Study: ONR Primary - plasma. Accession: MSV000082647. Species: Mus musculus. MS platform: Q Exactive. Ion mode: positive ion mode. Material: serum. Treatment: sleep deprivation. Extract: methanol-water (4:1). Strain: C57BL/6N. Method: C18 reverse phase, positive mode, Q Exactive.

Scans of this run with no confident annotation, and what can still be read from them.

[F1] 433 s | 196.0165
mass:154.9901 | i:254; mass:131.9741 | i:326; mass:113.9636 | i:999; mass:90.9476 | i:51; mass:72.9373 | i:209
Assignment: Likely inorganic or metal-containing ion.

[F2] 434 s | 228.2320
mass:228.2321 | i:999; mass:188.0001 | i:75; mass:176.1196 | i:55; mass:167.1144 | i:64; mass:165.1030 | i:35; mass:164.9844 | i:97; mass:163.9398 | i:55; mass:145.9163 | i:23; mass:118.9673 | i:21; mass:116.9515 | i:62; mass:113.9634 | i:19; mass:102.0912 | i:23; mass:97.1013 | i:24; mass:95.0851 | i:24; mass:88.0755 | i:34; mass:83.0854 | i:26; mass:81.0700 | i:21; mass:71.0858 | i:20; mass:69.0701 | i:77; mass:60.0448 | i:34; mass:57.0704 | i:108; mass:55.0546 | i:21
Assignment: The ion is C14H30NO+. This scan alone may not settle the call.

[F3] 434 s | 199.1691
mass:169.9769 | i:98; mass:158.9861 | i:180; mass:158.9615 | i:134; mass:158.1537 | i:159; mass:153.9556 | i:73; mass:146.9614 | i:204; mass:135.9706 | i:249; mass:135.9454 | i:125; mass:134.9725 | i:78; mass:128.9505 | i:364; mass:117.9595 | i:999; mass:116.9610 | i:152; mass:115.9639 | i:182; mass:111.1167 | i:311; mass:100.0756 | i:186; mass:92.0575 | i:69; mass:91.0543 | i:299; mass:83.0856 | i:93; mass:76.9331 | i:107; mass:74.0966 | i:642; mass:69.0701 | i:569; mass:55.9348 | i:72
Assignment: Likely formula C12H22O2 ([M+H]+, ion C12H23O2+). Much of the strong signal is not assigned to this ion.

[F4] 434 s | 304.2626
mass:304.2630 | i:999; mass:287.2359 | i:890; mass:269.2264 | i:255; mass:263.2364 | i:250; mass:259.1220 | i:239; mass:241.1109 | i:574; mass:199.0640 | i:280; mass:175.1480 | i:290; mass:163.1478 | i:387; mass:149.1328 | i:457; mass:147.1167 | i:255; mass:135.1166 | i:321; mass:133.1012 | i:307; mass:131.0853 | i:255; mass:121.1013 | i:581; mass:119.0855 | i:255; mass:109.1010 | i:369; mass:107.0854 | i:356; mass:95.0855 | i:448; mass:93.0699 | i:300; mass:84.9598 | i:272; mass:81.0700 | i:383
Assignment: Tentative composition C20H34NO+. This scan alone may not settle the call.
Fragment ions: 81.0700 = C6H9+; 93.0699 = C7H9+; 95.0855 = C7H11+; 107.0854 = C8H11+ (loss of C12H23NO); 109.1010 = C8H13+ (loss of C12H21NO); 119.0855 = C9H11+ (loss of C11H23NO); 121.1013 = C9H13+ (loss of C11H21NO); 131.0853 = C10H11+ (loss of C10H23NO); 133.1012 = C10H13+ (loss of C10H21NO); 135.1166 = C10H15+ (loss of C10H19NO); 147.1167 = C11H15+ (loss of C9H19NO); 149.1328 = C11H17+ (loss of C9H17NO); 163.1478 = C12H19+ (loss of C8H15NO); 175.1480 = C13H19+ (loss of C7H15NO); 263.2364 = C18H31O+ (loss of C2H3N); 269.2264 = C20H29+ (loss of H2O + NH3); 287.2359 = C20H31O+ (loss of NH3); 304.2630 = C20H34NO+ (precursor)

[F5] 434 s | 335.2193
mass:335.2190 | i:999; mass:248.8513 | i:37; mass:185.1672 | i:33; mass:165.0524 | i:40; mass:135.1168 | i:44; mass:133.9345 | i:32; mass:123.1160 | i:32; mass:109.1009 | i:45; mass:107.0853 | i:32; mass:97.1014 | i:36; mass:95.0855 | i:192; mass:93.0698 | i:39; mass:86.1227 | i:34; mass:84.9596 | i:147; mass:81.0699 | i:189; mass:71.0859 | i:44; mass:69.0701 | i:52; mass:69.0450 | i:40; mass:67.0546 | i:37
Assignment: Likely formula C18H32O4 ([M+Na]+, ion C18H32NaO4+).
Fragment ions: 67.0546 = C5H7+; 69.0701 = C5H9+; 71.0859 = C5H11+; 81.0699 = C6H9+; 93.0698 = C7H9+; 95.0855 = C7H11+; 97.1014 = C7H13+; 107.0853 = C8H11+; 109.1009 = C8H13+; 123.1160 = C9H15+; 135.1168 = C10H15+; 165.0524 = C7H10NaO3+ (loss of C11H22O); 335.2190 = C18H32NaO4+ (precursor)

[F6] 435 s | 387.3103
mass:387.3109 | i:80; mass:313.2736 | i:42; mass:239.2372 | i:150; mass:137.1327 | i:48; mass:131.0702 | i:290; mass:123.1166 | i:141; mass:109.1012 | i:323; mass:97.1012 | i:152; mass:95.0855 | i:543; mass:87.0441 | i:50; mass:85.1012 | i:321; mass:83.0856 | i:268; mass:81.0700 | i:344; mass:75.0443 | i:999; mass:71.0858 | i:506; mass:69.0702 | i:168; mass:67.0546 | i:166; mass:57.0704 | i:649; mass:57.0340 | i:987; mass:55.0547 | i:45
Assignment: Likely formula C22H42O5 ([M+H]+, ion C22H43O5+). Likely class: Glycerolipids.
Fragment ions: 55.0547 = C4H7+; 57.0340 = C3H5O+; 57.0704 = C4H9+; 67.0546 = C5H7+; 69.0702 = C5H9+; 71.0858 = C5H11+; 75.0443 = C3H7O2+; 81.0700 = C6H9+; 83.0856 = C6H11+; 85.1012 = C6H13+; 87.0441 = C4H7O2+; 95.0855 = C7H11+; 97.1012 = C7H13+; 109.1012 = C8H13+; 123.1166 = C9H15+; 131.0702 = C6H11O3+; 137.1327 = C10H17+; 239.2372 = C16H31O+ (loss of C6H12O4); 313.2736 = C19H37O3+ (loss of C3H6O2); 387.3109 = C22H43O5+ (precursor)

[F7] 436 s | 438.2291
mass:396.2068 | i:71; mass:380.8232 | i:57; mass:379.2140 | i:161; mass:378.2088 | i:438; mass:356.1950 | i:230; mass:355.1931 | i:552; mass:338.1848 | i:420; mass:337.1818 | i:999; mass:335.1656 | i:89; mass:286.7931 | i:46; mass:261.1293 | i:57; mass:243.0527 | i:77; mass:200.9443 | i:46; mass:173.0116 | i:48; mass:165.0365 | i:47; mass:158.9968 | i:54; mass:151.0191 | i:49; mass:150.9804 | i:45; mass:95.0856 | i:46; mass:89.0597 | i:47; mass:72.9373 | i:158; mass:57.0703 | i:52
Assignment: Precursor loses C2H4O2 to 378.2088. Small ions: 57.0703 C4H9+.

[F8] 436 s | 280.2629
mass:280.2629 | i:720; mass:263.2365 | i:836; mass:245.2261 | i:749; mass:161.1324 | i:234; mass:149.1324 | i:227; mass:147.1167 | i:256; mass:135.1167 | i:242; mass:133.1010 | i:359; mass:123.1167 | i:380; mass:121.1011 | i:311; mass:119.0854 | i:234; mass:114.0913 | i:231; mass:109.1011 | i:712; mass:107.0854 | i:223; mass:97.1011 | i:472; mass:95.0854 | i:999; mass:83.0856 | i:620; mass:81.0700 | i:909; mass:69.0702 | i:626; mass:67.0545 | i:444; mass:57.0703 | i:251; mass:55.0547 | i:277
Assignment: The ion is C18H34NO+.
Fragment ions: 55.0547 = C4H7+; 57.0703 = C4H9+; 67.0545 = C5H7+; 69.0702 = C5H9+; 81.0700 = C6H9+ (loss of C12H25NO); 83.0856 = C6H11+ (loss of C12H23NO); 95.0854 = C7H11+ (loss of C11H23NO); 97.1011 = C7H13+ (loss of C11H21NO); 107.0854 = C8H11+ (loss of C10H23NO); 109.1011 = C8H13+ (loss of C10H21NO); 114.0913 = C6H12NO+ (loss of C12H22); 119.0854 = C9H11+ (loss of C9H23NO); 121.1011 = C9H13+ (loss of C9H21NO); 123.1167 = C9H15+ (loss of C9H19NO); 133.1010 = C10H13+ (loss of C8H21NO); 135.1167 = C10H15+ (loss of C8H19NO); 147.1167 = C11H15+ (loss of C7H19NO); 149.1324 = C11H17+ (loss of C7H17NO); 245.2261 = C18H29+ (loss of H2O + NH3); 263.2365 = C18H31O+ (loss of NH3); 280.2629 = C18H34NO+ (precursor)

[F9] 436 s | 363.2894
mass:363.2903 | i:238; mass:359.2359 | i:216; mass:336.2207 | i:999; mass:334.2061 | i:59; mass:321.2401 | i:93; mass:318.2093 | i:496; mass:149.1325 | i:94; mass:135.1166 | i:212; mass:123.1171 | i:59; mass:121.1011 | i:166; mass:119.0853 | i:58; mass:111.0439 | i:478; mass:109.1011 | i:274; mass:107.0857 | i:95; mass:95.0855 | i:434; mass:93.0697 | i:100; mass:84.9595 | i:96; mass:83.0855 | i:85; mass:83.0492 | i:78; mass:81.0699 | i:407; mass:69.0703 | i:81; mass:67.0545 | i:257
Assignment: The ion is C23H39O3+. This scan alone may not settle the call.
Fragment ions: 67.0545 = C5H7+; 69.0703 = C5H9+; 81.0699 = C6H9+; 83.0492 = C5H7O+; 83.0855 = C6H11+; 93.0697 = C7H9+; 95.0855 = C7H11+; 107.0857 = C8H11+; 109.1011 = C8H13+; 111.0439 = C6H7O2+; 119.0853 = C9H11+; 121.1011 = C9H13+; 123.1171 = C9H15+; 135.1166 = C10H15+; 149.1325 = C11H17+; 363.2903 = C23H39O3+ (precursor)

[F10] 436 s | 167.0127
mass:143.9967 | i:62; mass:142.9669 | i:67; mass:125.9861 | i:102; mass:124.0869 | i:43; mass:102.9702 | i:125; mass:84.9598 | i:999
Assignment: Likely inorganic or metal-containing ion.

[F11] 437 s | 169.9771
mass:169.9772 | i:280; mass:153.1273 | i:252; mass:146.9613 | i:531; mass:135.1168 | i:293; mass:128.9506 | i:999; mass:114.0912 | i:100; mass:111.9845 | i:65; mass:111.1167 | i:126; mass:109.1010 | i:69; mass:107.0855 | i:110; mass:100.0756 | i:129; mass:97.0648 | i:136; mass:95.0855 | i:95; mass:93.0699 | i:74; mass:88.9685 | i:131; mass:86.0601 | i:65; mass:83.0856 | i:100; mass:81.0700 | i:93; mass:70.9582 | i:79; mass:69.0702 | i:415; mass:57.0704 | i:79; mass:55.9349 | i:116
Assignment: Reads as iron adduct ion (FeC4H6N2O2+).

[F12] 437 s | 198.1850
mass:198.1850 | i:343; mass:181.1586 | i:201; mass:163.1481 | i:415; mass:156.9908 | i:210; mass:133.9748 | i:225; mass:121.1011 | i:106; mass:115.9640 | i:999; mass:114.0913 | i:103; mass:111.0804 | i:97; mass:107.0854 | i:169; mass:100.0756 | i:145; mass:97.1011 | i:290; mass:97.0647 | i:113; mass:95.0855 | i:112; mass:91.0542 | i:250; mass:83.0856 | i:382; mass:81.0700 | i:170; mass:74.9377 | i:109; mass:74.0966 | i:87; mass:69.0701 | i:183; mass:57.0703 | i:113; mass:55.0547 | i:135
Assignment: The ion is C12H24NO+.
Fragment ions: 55.0547 = C4H7+ (loss of C8H17NO); 57.0703 = C4H9+ (loss of C8H15NO); 69.0701 = C5H9+ (loss of C7H15NO); 74.0966 = C4H12N+ (loss of C8H12O); 81.0700 = C6H9+ (loss of C6H15NO); 83.0856 = C6H11+ (loss of C6H13NO); 91.0542 = C7H7+ (loss of C5H17NO); 95.0855 = C7H11+ (loss of C5H13NO); 97.0647 = C6H9O+ (loss of C6H15N); 97.1011 = C7H13+ (loss of C5H11NO); 100.0756 = C5H10NO+ (loss of C7H14); 107.0854 = C8H11+ (loss of C4H13NO); 111.0804 = C7H11O+ (loss of C5H13N); 114.0913 = C6H12NO+ (loss of C6H12); 121.1011 = C9H13+ (loss of C3H11NO); 163.1481 = C12H19+ (loss of H2O + NH3); 181.1586 = C12H21O+ (loss of NH3); 198.1850 = C12H24NO+ (precursor)

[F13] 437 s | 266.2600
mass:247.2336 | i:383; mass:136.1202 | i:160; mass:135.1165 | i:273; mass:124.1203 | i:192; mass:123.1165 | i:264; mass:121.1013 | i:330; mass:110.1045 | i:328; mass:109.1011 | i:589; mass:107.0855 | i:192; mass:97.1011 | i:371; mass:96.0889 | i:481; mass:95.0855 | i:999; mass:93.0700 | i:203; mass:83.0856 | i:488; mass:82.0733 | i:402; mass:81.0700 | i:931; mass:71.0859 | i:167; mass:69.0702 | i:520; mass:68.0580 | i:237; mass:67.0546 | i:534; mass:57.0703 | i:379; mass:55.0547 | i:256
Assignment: Small ions: 135.1165 C10H15+, 123.1165 C9H15+, 121.1013 C9H13+, 109.1011 C8H13+, 107.0855 C8H11+, 97.1011 C7H13+, 95.0855 C7H11+, 93.0700 C7H9+, 83.0856 C6H11+, 81.0700 C6H9+, 71.0859 C5H11+, 69.0702 C5H9+, 67.0546 C5H7+, 57.0703 C4H9+, 55.0547 C4H7+.

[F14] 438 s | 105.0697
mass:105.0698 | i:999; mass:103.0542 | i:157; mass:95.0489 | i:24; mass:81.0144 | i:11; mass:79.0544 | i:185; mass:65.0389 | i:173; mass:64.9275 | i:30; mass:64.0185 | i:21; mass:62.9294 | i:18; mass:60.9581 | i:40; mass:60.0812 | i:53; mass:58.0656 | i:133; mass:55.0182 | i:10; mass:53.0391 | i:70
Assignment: The ion is C8H9+.

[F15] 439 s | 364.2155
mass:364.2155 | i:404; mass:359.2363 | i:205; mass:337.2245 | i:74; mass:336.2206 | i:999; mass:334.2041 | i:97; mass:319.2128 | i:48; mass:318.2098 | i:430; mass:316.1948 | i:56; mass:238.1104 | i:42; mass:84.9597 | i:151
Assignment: Precursor loses CO to 336.2206, CH2O2 to 318.2098. Tentative formulas, best first: C17H34NO5S+ (score 0.64, explains 62%). Top candidate: [M+H]+ of C17H33NO5S. Assuming C17H34NO5S+: assigned ions: 336.2206 C16H34NO4S+, 334.2041 C16H32NO4S+, 318.2098 C16H32NO3S+, 316.1948 C16H30NO3S+, 238.1104 C9H20NO4S+.

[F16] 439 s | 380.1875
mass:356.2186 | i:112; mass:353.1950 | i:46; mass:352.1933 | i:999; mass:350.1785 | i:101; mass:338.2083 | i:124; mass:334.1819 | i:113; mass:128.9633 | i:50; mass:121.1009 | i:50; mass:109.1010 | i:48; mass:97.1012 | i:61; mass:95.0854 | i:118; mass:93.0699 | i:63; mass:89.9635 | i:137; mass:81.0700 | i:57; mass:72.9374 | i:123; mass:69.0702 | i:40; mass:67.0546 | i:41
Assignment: Precursor loses CO to 352.1933, CH2O2 to 334.1819. Small ions: 97.1012 C7H13+, 95.0854 C7H11+, 93.0699 C7H9+, 81.0700 C6H9+.

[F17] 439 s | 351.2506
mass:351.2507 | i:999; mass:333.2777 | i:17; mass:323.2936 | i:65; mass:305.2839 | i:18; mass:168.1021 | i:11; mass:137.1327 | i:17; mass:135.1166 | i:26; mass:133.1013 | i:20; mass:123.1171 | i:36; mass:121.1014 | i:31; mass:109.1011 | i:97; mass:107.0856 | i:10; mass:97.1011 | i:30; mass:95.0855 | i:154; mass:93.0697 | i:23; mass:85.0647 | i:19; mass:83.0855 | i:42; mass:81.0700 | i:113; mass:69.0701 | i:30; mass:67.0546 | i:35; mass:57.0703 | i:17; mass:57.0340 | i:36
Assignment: Tentative composition C19H36NaO4+.
Fragment ions: 57.0340 = C3H5O+; 57.0703 = C4H9+; 67.0546 = C5H7+; 69.0701 = C5H9+; 81.0700 = C6H9+; 83.0855 = C6H11+; 85.0647 = C5H9O+; 93.0697 = C7H9+; 95.0855 = C7H11+; 97.1011 = C7H13+; 107.0856 = C8H11+; 109.1011 = C8H13+; 121.1014 = C9H13+; 123.1171 = C9H15+; 133.1013 = C10H13+; 135.1166 = C10H15+; 137.1327 = C10H17+; 351.2507 = C19H36NaO4+ (precursor)

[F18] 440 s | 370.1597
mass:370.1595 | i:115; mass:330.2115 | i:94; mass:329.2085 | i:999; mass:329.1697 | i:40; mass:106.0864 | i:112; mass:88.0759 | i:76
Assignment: Small ions: 106.0864 C4H12NO2+, 88.0759 C4H10NO+.

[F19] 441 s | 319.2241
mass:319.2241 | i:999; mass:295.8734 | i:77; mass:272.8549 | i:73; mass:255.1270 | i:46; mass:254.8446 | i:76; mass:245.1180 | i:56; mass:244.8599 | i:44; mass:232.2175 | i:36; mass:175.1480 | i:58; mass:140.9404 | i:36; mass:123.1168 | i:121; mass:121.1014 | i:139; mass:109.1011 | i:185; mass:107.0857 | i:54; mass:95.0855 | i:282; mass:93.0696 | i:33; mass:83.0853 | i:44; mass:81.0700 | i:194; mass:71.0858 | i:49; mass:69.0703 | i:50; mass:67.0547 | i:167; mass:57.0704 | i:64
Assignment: Likely formula C18H32O3 ([M+Na]+, ion C18H32NaO3+). This ion alone may not settle the call.
Fragment ions: 57.0704 = C4H9+; 67.0547 = C5H7+; 69.0703 = C5H9+; 71.0858 = C5H11+; 81.0700 = C6H9+; 83.0853 = C6H11+; 93.0696 = C7H9+; 95.0855 = C7H11+; 107.0857 = C8H11+; 109.1011 = C8H13+; 121.1014 = C9H13+ (loss of C9H19NaO3); 123.1168 = C9H15+ (loss of C9H17NaO3); 175.1480 = C13H19+ (loss of C5H13NaO3); 319.2241 = C18H32NaO3+ (precursor)

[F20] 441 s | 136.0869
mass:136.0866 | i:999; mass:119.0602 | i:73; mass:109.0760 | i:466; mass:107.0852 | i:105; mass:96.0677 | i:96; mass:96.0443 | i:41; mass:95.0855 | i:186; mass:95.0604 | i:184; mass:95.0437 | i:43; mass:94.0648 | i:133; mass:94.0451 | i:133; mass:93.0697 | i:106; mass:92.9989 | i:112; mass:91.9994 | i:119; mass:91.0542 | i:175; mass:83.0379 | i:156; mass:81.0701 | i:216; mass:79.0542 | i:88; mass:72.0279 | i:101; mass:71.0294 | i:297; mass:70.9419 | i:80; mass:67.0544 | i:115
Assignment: The ion is C7H10N3+.

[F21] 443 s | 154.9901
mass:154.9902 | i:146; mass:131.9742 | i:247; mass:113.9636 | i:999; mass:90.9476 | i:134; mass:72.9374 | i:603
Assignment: Likely inorganic or metal-containing ion.

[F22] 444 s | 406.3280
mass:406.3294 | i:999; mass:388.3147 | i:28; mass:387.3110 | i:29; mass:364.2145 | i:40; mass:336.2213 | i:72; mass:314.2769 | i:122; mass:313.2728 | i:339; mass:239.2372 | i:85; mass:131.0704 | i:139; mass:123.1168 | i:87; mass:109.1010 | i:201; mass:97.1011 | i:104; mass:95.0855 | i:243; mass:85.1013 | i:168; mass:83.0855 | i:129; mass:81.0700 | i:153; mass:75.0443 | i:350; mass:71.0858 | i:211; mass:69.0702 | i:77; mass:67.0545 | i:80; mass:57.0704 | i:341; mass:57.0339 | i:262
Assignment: Small ions: 131.0704 C6H11O3+, 123.1168 C9H15+, 109.1010 C8H13+, 97.1011 C7H13+, 95.0855 C7H11+, 85.1013 C6H13+, 83.0855 C6H11+, 81.0700 C6H9+, 75.0443 C3H7O2+, 71.0858 C5H11+, 69.0702 C5H9+, 67.0545 C5H7+, 57.0704 C4H9+, 57.0339 C3H5O+. Tentative formulas, best first: C20H44N3O5+ (score 0.09, explains 87%).
